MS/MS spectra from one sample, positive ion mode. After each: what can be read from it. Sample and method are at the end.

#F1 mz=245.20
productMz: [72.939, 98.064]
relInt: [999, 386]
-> Reads as inorganic or metal-containing ion. A better scan would help confirm this. (p = 0.78). Elutes at 4.0 min.

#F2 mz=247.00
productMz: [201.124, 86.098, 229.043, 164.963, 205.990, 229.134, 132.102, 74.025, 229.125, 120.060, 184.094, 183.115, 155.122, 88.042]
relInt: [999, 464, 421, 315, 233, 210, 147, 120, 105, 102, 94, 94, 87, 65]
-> Reads as inorganic or metal-containing ion. A better scan would help confirm this. (p = 0.78). Elutes at 4.0 min.

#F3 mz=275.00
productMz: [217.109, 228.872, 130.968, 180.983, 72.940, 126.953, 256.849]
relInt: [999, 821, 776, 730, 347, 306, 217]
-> Reads as inorganic or metal-containing ion. A better scan would help confirm this. (p = 0.78). Elutes at 4.0 min.

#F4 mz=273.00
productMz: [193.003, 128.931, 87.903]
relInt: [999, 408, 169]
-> Reads as inorganic or metal-containing ion. A better scan would help confirm this. (p = 0.78). Elutes at 4.0 min.

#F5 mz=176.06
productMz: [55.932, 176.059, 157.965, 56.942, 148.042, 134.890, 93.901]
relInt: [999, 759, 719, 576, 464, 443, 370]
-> Reads as inorganic or metal-containing ion. A better scan would help confirm this. (p = 0.78). Elutes at 4.0 min.

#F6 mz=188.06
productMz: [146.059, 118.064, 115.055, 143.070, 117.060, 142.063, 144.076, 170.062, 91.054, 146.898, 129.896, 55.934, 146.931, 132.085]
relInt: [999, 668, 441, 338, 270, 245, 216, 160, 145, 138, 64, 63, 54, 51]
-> Reads as inorganic or metal-containing ion. A better scan would help confirm this. (p = 0.78). Elutes at 4.0 min.

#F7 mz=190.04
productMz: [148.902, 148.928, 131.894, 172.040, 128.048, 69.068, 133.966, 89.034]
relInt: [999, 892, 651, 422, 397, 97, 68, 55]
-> Reads as inorganic or metal-containing ion. (p = 0.80). Elutes at 4.0 min.

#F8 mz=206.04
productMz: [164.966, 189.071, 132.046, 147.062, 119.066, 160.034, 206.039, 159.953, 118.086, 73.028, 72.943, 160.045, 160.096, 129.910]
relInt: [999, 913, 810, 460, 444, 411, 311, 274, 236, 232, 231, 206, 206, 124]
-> Reads as siloxane background ion. A better scan would help confirm this. (p = 0.93) The spectrum may be mixed. Elutes at 4.0 min.

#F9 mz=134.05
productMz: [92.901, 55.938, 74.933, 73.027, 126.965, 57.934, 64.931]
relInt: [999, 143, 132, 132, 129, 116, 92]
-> Reads as inorganic or metal-containing ion. A better scan would help confirm this. (p = 0.78). Elutes at 4.0 min.

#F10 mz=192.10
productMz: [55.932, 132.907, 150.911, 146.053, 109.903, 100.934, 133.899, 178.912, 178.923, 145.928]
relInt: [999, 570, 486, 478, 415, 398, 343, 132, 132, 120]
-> Reads as inorganic or metal-containing ion. A better scan would help confirm this. (p = 0.78). Elutes at 4.0 min.

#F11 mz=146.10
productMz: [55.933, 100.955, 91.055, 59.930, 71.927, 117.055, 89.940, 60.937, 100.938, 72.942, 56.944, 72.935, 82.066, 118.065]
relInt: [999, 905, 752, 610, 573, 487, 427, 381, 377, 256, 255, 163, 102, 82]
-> Reads as inorganic or metal-containing ion. (p = 0.80). Elutes at 4.0 min.

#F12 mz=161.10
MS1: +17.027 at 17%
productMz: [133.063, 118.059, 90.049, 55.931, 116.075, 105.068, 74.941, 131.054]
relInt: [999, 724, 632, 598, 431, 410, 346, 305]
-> Reads as inorganic or metal-containing ion. A better scan would help confirm this. (p = 0.78). Elutes at 4.0 min.

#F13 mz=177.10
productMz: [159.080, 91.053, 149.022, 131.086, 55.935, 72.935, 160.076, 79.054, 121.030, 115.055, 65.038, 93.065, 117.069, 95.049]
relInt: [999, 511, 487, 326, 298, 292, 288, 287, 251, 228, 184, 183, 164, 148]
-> Low-mass fragments fit 79.054 C6H7+, 65.038 C5H5+. No formula scored well. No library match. Elutes at 4.0 min.

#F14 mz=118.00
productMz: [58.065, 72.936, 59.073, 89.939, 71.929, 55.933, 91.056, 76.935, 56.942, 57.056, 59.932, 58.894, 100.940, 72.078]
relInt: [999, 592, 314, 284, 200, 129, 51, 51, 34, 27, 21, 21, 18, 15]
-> Reads as inorganic or metal-containing ion. (p = 0.80). Elutes at 4.0 min.

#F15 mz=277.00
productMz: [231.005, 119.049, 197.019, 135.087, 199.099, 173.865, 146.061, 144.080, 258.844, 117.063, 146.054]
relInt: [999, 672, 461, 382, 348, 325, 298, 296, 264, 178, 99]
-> Reads as inorganic or metal-containing ion. A better scan would help confirm this. (p = 0.78). Elutes at 4.0 min.

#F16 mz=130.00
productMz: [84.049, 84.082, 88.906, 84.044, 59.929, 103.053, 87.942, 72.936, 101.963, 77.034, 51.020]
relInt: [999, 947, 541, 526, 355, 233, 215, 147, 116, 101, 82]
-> Reads as inorganic or metal-containing ion. A better scan would help confirm this. (p = 0.78). Elutes at 4.0 min.

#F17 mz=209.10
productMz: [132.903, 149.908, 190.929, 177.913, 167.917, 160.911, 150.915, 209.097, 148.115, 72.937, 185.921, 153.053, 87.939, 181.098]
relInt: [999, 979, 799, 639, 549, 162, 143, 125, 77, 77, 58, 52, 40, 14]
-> Reads as inorganic or metal-containing ion. (p = 0.80). Elutes at 4.0 min.

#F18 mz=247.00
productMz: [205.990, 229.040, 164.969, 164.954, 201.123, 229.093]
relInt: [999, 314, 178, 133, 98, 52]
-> Reads as inorganic or metal-containing ion. A better scan would help confirm this. (p = 0.78). Elutes at 4.0 min.

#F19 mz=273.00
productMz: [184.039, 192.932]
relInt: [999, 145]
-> Reads as inorganic or metal-containing ion. A better scan would help confirm this. (p = 0.78). Elutes at 4.0 min.

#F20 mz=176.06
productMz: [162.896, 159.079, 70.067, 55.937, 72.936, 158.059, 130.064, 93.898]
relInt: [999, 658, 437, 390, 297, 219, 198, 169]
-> Reads as inorganic or metal-containing ion. A better scan would help confirm this. (p = 0.78). Elutes at 4.0 min.

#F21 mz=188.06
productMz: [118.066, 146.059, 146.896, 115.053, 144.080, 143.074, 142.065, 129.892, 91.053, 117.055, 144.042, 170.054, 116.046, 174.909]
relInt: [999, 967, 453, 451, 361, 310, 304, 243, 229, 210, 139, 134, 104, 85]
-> Reads as inorganic or metal-containing ion. A better scan would help confirm this. (p = 0.78). Elutes at 4.0 min.

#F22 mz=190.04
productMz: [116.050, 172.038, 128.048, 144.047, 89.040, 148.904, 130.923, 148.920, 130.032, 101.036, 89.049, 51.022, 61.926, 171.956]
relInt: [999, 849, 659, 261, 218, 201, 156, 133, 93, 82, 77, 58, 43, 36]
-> Reads as inorganic or metal-containing ion. A better scan would help confirm this. (p = 0.78). Elutes at 4.0 min.

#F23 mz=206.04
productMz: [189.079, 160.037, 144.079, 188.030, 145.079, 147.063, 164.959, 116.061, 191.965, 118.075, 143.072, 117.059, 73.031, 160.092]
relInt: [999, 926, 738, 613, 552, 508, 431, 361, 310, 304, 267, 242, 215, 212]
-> Reads as siloxane background ion. A better scan would help confirm this. (p = 0.93) The spectrum may be mixed. Elutes at 4.0 min.

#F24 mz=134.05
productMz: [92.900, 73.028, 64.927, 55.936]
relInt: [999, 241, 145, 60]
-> Reads as inorganic or metal-containing ion. A better scan would help confirm this. (p = 0.78). Elutes at 4.0 min.

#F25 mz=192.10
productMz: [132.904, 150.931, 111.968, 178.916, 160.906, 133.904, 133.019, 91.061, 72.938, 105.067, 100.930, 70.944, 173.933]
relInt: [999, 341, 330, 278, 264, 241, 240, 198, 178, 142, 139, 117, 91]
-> Reads as inorganic or metal-containing ion. A better scan would help confirm this. (p = 0.78). Elutes at 4.0 min.

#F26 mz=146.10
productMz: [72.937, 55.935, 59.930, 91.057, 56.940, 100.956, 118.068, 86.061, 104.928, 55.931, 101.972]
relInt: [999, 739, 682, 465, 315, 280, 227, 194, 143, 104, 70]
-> Reads as inorganic or metal-containing ion. A better scan would help confirm this. (p = 0.78). Elutes at 4.0 min.

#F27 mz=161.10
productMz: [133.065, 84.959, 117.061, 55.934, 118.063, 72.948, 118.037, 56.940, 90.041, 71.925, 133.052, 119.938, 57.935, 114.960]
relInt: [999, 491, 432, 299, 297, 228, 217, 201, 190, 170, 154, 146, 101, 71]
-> Reads as inorganic or metal-containing ion. A better scan would help confirm this. (p = 0.78). Elutes at 4.0 min.

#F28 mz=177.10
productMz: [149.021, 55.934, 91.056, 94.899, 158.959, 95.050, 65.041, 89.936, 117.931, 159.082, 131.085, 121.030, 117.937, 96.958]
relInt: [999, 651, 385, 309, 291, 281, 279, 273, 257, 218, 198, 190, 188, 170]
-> Low-mass fragments fit 131.085 C10H11+, 95.050 C6H7O+. No formula scored well. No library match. Elutes at 4.0 min.

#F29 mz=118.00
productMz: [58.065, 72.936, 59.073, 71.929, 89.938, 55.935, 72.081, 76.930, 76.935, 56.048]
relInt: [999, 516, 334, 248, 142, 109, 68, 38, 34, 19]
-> Reads as inorganic or metal-containing ion. (p = 0.80). Elutes at 4.0 min.

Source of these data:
Organism or sample type: Mus musculus
Acquired on: ABI Sciex 5600 TripleTOF
This injection: treatment: none (chow diet); genotype: wild type; material: serum; chromatography: Reversed phase; ACQUITY UPLC BEH C18 (100 x 2.1mm,1.7um)
Data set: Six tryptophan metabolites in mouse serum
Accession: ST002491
